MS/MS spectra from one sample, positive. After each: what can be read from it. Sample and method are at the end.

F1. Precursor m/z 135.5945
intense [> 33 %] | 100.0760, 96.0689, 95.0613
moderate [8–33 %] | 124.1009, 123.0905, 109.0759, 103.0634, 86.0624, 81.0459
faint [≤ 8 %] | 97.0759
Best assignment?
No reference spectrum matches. No confident formula. It comes off at 20 s.

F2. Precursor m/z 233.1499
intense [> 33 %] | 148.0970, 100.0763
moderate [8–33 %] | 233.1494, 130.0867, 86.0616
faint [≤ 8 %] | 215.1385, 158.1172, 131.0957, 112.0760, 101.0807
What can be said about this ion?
Likely formula C10H20N2O4 ([M+H]+, ion C10H21N2O4+). It comes off at 22 s.
Fragment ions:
m/z 233.1494 C10H21N2O4+ precursor
m/z 215.1385 C10H19N2O3+ (loss of H2O)
m/z 158.1172 C8H16NO2+ (loss of C2H5NO2)
m/z 148.0970 C6H14NO3+ (loss of C4H7NO)
m/z 130.0867 C6H12NO2+
m/z 112.0760 C6H10NO+
m/z 100.0763 C5H10NO+

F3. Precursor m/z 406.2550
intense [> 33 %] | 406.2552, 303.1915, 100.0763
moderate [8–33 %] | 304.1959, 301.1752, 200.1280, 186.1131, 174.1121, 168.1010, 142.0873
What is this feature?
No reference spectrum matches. Formula candidates: C18H36N3O7+ (75% of fragment height). Small ions: 142.0873 C7H12NO2+, 100.0763 C5H10NO+. It comes off at 25 s.

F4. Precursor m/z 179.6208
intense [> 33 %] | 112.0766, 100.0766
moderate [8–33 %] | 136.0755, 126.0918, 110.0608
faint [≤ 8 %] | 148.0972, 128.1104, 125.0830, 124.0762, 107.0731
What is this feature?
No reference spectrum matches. No confident formula. It comes off at 26 s.

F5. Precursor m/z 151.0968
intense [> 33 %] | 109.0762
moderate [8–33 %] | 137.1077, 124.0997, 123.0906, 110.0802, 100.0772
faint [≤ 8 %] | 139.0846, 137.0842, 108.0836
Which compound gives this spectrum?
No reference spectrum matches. No confident formula. Small ions: 109.0762 C6H9N2+. It comes off at 27 s.

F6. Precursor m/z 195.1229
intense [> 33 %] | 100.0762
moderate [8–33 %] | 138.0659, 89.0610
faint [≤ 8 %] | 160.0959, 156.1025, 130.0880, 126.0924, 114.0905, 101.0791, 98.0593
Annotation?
Best ion formula, uncertain: C8H19O5+. May be an in-source fragment. Some main peaks are unassigned, so the spectrum may be mixed. It comes off at 28 s.

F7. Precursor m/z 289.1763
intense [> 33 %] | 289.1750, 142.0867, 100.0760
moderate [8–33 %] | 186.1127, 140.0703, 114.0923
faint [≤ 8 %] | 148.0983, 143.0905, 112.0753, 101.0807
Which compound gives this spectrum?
Best ion formula, uncertain: C13H25N2O5+. It comes off at 31 s.
Fragment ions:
m/z 289.1750 C13H25N2O5+ precursor
m/z 186.1127 C9H16NO3+
m/z 148.0983 C6H14NO3+
m/z 142.0867 C7H12NO2+
m/z 140.0703 C7H10NO2+
m/z 114.0923 C6H12NO+
m/z 112.0753 C6H10NO+
m/z 100.0760 C5H10NO+

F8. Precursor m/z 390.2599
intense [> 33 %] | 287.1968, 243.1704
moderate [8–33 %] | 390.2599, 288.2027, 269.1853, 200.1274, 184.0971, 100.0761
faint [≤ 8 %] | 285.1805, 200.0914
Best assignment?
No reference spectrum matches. Formula candidates: C18H36N3O6+ (73% of fragment height). It comes off at 32 s.

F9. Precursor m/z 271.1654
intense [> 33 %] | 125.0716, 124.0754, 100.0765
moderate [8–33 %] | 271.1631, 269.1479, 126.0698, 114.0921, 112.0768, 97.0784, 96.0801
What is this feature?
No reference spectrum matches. Formula candidates: C13H23N2O4+ (65% of fragment height). Top candidate: [M+H]+ of C13H22N2O4. If C13H23N2O4+: peaks explained: 125.0716 C6H9N2O+, 124.0754 C7H10NO+, 114.0921 C6H12NO+, 112.0768 C6H10NO+, 100.0765 C5H10NO+, 96.0801 C6H10N+. It comes off at 34 s.

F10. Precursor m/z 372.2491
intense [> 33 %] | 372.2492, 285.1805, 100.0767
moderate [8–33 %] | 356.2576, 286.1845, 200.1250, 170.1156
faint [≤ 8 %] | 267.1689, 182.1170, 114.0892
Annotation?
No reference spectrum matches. Formula candidates: C18H34N3O5+ (63% of fragment height). Small ions: 100.0767 C5H10NO+. It comes off at 39 s.

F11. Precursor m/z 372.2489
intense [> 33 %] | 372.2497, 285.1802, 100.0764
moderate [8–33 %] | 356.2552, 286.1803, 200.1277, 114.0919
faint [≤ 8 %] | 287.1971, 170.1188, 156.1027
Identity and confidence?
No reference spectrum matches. Formula candidates: C18H34N3O5+ (92% of fragment height). Top candidate: [M+H]+ of C18H33N3O5. If C18H34N3O5+: main product ions: 287.1971 C14H27N2O4+, 285.1802 C14H25N2O4+, 200.1277 C10H18NO3+, 170.1188 C9H16NO2+, 156.1027 C8H14NO2+, 114.0919 C6H12NO+, 100.0764 C5H10NO+. It comes off at 40 s.

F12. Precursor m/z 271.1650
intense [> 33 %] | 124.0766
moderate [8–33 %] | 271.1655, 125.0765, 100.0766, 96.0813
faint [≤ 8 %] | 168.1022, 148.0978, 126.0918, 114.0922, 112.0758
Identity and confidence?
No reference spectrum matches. Formula candidates: C13H23N2O4+ (70% of fragment height). Top candidate: [M+H]+ of C13H22N2O4. If C13H23N2O4+: fragments: 168.1022 C9H14NO2+, 148.0978 C6H14NO3+, 126.0918 C7H12NO+, 124.0766 C7H10NO+, 114.0922 C6H12NO+, 112.0758 C6H10NO+, 100.0766 C5H10NO+, 96.0813 C6H10N+. It comes off at 43 s.

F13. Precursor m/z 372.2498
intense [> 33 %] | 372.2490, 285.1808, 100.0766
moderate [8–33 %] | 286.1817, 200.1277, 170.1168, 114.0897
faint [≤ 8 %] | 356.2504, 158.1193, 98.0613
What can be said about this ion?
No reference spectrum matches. Formula candidates: C18H34N3O5+ (63% of fragment height). Small ions: 100.0766 C5H10NO+. It comes off at 43 s.

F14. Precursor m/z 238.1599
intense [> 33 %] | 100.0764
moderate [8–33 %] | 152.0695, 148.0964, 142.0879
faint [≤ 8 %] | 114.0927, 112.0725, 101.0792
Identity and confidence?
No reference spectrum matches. No confident formula. It comes off at 44 s.

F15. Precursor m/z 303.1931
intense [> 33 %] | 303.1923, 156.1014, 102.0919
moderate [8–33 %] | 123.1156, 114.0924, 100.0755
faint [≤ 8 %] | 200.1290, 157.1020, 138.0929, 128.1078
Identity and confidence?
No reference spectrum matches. Formula candidates: C14H27N2O5+ (81% of fragment height). Small ions: 128.1078 C7H14NO+, 114.0924 C6H12NO+. It comes off at 48 s.

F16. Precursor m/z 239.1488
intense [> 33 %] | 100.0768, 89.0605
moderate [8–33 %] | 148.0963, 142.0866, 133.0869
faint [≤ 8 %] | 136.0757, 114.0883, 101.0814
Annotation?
Ion formula C10H23O6+; adduct and structure open. This ion alone may not settle the call. Some main peaks are unassigned, so the spectrum may be mixed. It comes off at 50 s.

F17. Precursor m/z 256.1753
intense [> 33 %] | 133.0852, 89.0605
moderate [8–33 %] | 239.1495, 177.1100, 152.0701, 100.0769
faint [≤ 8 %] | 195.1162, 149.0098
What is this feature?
Best ion formula, uncertain: C10H26NO6+. The call may need more than this one scan. It comes off at 50 s.
Chance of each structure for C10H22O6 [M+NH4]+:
pentaethylene glycol, OCCOCCOCCOCCOCCO, p=0.37
something else, p=0.63
Fragment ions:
m/z 239.1495 C10H23O6+ (loss of NH3)
m/z 89.0605 C4H9O2+

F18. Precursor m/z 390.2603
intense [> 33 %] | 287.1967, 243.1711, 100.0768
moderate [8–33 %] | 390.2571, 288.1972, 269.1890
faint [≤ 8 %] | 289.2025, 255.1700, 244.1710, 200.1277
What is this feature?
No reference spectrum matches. Formula candidates: C18H36N3O6+ (80% of fragment height). Small ions: 100.0768 C5H10NO+. It comes off at 71 s.

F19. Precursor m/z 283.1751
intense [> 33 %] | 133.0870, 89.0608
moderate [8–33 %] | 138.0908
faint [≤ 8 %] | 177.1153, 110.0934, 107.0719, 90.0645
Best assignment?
Likely Hexaethylene glycol, OCCOCCOCCOCCOCCOCCO (C12H26O7, [M+H]+). It comes off at 107 s.
Chance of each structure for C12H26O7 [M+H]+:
Hexaethylene glycol, OCCOCCOCCOCCOCCOCCO, p=0.81
something else, p=0.19
Fragment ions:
m/z 89.0608 C4H9O2+ (*CCOCCO)

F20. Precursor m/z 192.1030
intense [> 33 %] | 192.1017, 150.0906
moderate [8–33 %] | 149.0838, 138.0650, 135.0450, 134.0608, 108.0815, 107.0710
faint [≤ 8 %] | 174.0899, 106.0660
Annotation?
Best ion formula, uncertain: C11H14NO2+. A better scan would help confirm this. It comes off at 158 s.
Fragment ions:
m/z 192.1017 C11H14NO2+ precursor
m/z 149.0838 C9H11NO+•
m/z 135.0450 C8H7O2+ (loss of C3H7N)
m/z 134.0608 C8H8NO+ (loss of C3H6O)
m/z 108.0815 C7H10N+ (loss of C4H4O2)
m/z 106.0660 C7H8N+ (loss of C4H6O2)

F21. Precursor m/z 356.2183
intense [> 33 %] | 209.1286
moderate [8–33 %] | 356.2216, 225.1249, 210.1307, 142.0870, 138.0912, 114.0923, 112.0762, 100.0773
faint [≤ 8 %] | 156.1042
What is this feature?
Best ion formula, uncertain: C17H30N3O5+. It comes off at 173 s.
Fragment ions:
m/z 356.2216 C17H30N3O5+ precursor
m/z 225.1249 C11H17N2O3+
m/z 209.1286 C11H17N2O2+
m/z 142.0870 C7H12NO2+
m/z 138.0912 C8H12NO+
m/z 114.0923 C6H12NO+
m/z 112.0762 C6H10NO+

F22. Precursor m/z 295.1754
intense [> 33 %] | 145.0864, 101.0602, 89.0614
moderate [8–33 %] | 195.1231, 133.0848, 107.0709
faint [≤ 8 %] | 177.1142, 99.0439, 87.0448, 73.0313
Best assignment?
[M+H]+ of C13H26O7; a weak lead is CCOC(=O)CCOCCOCCOCCOCCO or something close to it. It comes off at 179 s.
Chance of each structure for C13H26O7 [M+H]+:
CCOC(=O)CCOCCOCCOCCOCCO, p=0.42
something else, p=0.58
Fragment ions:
m/z 195.1231 C8H19O5+
m/z 145.0864 C7H13O3+
m/z 107.0709 C4H11O3+
m/z 101.0602 C5H9O2+
m/z 99.0439 C5H7O2+
m/z 87.0448 C4H7O2+

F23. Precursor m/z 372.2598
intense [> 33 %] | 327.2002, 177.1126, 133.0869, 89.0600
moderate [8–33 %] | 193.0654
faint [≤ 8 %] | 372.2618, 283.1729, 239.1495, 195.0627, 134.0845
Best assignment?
Likely formula C16H34O8 ([M+NH4]+, ion C16H38NO8+). It comes off at 181 s.
Chance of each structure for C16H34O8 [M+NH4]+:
CCOCCOCCOCCOCCOCCOCCOCCO, p=0.30
CCC(O)COCCOCCOCCOCCOCCOCCO, p=0.05
something else, p=0.65
Fragment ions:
m/z 372.2618 C16H38NO8+ precursor
m/z 327.2002 C14H31O8+ (loss of C2H7N)
m/z 239.1495 C10H23O6+
m/z 89.0600 C4H9O2+

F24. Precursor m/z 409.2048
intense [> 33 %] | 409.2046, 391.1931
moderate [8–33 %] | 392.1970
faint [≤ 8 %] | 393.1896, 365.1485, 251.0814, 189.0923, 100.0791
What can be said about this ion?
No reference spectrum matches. Formula candidates: C23H26FN4O2+ (60% of fragment height); C20H27F2N4O3+ (61% of fragment height). It comes off at 190 s.

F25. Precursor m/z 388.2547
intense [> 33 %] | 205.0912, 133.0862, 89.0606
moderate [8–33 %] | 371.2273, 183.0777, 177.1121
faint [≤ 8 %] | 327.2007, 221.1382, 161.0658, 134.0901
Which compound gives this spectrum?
Ion formula C16H38NO9+; adduct and structure open. Class: Organooxygen compounds. It comes off at 198 s.
Fragment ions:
m/z 371.2273 C16H35O9+ (loss of NH3)
m/z 89.0606 C4H9O2+

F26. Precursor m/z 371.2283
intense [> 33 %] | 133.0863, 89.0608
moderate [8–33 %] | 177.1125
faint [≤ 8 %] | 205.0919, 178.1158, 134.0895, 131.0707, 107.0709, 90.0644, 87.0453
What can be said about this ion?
[M+H]+ of C16H34O9; best candidate, uncertain: Octaethylene glycol, OCCOCCOCCOCCOCCOCCOCCOCCO. Class: Organooxygen compounds. It comes off at 199 s.
Chance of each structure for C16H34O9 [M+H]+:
Octaethylene glycol, OCCOCCOCCOCCOCCOCCOCCOCCO, p=0.69
something else, p=0.31
Fragment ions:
m/z 89.0608 C4H9O2+
m/z 87.0453 C4H7O2+

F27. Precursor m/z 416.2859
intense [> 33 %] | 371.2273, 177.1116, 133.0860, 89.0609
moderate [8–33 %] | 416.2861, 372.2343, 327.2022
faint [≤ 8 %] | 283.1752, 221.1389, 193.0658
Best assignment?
Likely formula C18H38O9 ([M+NH4]+, ion C18H42NO9+). Class: Organooxygen compounds. It comes off at 200 s.
Chance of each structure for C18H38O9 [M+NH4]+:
3,6,9,12,15,18,21,24-octaoxahexacosan-1-ol, CCOCCOCCOCCOCCOCCOCCOCCOCCO, p=0.41
something else, p=0.59
Fragment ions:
m/z 416.2861 C18H42NO9+ precursor
m/z 371.2273 C16H35O9+ (loss of C2H7N)
m/z 327.2022 C14H31O8+ (loss of C4H11NO)
m/z 283.1752 C12H27O7+
m/z 221.1389 C10H21O5+
m/z 89.0609 C4H9O2+

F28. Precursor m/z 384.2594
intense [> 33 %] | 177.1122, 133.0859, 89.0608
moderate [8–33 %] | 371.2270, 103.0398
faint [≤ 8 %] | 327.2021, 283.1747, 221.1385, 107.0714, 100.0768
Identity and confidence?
Likely formula C17H34O8 ([M+NH4]+, ion C17H38NO8+). It comes off at 201 s.
Chance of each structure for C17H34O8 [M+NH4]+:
C=C(C)OCCOCCOCCOCCOCCOCCOCCO, p=0.20
CC1(C)OCCOCCOCCOCCOCCOCCOCCO1 (in silico), p=0.15
something else, p=0.65
Fragment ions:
m/z 107.0714 C4H11O3+
m/z 103.0398 C4H7O3+
m/z 89.0608 C4H9O2+

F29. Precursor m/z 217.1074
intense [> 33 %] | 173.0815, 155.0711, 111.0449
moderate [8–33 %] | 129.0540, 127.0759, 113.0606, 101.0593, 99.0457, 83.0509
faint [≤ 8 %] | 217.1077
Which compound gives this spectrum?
[M+H]+ of C10H16O5; best candidate, uncertain: Lactone G (AA-DEG), O=C1CCCCC(=O)OCCOCCO1. It comes off at 207 s.
Chance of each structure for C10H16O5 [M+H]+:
Lactone G (AA-DEG), O=C1CCCCC(=O)OCCOCCO1, p=0.61
something else, p=0.39
Fragment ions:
m/z 217.1077 C10H17O5+ precursor
m/z 173.0815 C8H13O4+ (loss of C2H4O)
m/z 155.0711 C8H11O3+ (loss of C2H6O2)
m/z 129.0540 C6H9O3+ (loss of C4H8O2)
m/z 127.0759 C7H11O2+ (loss of C3H6O3)
m/z 113.0606 C6H9O2+
m/z 111.0449 C6H7O2+
m/z 101.0593 C5H9O2+

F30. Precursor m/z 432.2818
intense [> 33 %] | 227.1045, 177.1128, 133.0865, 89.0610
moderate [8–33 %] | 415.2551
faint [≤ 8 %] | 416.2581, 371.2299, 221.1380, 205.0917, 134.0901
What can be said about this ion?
Likely Nonaethylene glycol, OCCOCCOCCOCCOCCOCCOCCOCCOCCO (C18H38O10, [M+NH4]+). Class: Organooxygen compounds. It comes off at 207 s.
Chance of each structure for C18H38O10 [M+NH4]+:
Nonaethylene glycol, OCCOCCOCCOCCOCCOCCOCCOCCOCCO, p=0.85
something else, p=0.15
Fragment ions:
m/z 415.2551 C18H39O10+ (loss of NH3)
m/z 221.1380 C10H21O5+ (*CCOCCOCCOCCOCCO)
m/z 89.0610 C4H9O2+ (*CCOCCO)

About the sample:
Source given for the study: food metagenome
Acquired on: maXis
Method: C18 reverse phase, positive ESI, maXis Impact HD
Extract: ethanol-water
Dataset: GFOP - Food - Plate1-26;28
Keywords: Food, Global FoodOmics, GFOP, Beverage
